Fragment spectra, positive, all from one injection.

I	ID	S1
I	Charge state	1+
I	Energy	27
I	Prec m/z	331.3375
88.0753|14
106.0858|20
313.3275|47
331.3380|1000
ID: The ion is C20H44NO2+. What was isolated is the M+1 isotope of that ion. Elutes at 2.8 min.

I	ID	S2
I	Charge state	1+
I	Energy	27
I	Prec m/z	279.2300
81.0695|974 C6H9+
93.0694|295 C7H9+
95.0851|1000 C7H11+
99.0799|230 C6H11O+
107.0850|353 C8H11+
109.1007|518 C8H13+
121.1006|348 C9H13+
123.1161|262 C9H15+
135.1161|321 C10H15+
147.1160|339 C11H15+
149.0224|1000
149.1314|183 C11H17+
153.1266|241 C10H17O+
279.2299|255 C18H31O2+ precursor
ID: The ion is C18H31O2+. Likely class: Fatty Acyls. Possibly formed in the source. Elutes at 2.8 min.

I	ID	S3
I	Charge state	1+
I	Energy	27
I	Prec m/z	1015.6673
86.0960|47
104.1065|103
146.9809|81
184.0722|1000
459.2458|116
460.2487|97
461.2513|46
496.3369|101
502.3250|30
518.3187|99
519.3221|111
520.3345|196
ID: Ion formula probably C48H100N2NaO14P2+. What was isolated is the M+2 isotope of that ion. Elutes at 2.9 min.

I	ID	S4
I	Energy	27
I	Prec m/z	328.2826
86.0596|171 C4H8NO+
88.0751|191 C4H10NO+
95.0851|330 C7H11+
109.1005|228 C8H13+
130.0851|186 C6H12NO2+
250.2512|172 C17H32N+ (C2H6O3 lost)
262.2513|211 C18H32N+ (CH6O3 lost)
280.2614|758 C18H34NO+ (CH4O2 lost)
292.2616|430 C19H34NO+ (2 H2O lost)
298.2720|242 C18H36NO2+ (CH2O lost)
310.2723|393 C19H36NO2+ (H2O lost)
310.3088|179
311.3118|1000
328.2830|298 C19H38NO3+ precursor
ID: Ion formula probably C19H38NO3+. Elutes at 2.9 min.

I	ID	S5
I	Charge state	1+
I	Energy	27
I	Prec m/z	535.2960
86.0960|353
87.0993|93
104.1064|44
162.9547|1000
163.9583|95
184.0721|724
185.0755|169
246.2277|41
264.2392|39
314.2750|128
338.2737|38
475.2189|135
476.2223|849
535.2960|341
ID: A weak lead: LPC 16:0, C24H50NO7P, [M+K]+. What was isolated is the M+1 isotope of that ion. Elutes at 3.0 min.

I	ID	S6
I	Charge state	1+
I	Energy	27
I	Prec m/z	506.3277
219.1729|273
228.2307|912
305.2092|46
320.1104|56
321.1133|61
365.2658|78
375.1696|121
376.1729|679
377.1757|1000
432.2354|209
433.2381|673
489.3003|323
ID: Ion formula probably C29H47NO4P+. What was isolated is the M+2 isotope of that ion. Elutes at 2.8 min.

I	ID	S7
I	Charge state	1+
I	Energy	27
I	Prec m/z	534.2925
86.0960|358 C5H12N+
104.1065|31
162.9547|1000 C2H5KO4P+
184.0722|804
245.2251|63 C18H29+
263.2354|75 C18H31O+
313.2717|155 C19H37O3+
337.2716|73 C21H37O3+
475.2193|872 C21H41KO7P+ (C3H9N lost)
534.2925|310 C24H50KNO7P+ precursor
ID: A weak lead: LPC 16:0, C24H50NO7P, [M+K]+. Elutes at 2.9 min.

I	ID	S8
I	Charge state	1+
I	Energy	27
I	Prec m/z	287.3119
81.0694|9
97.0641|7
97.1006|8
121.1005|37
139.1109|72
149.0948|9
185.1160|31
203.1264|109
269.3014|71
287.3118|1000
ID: Ion formula probably C18H40NO+. What was isolated is the M+1 isotope of that ion. Elutes at 3.0 min.

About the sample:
Source: Helicoverpa armigera
Instrument: Thermo Fusion Tribrid Orbitrap
Sample metadata: medium: artificial diet; method: positive mode; time: mid response (12-24 h); material: whole larvae; treatment: artificial diet with rCanPI-7 protease inhibitor; chromatography: Reversed phase; ACQUITY UPLC HSS T3 (100 x 2.1mm,1.8um)
Study: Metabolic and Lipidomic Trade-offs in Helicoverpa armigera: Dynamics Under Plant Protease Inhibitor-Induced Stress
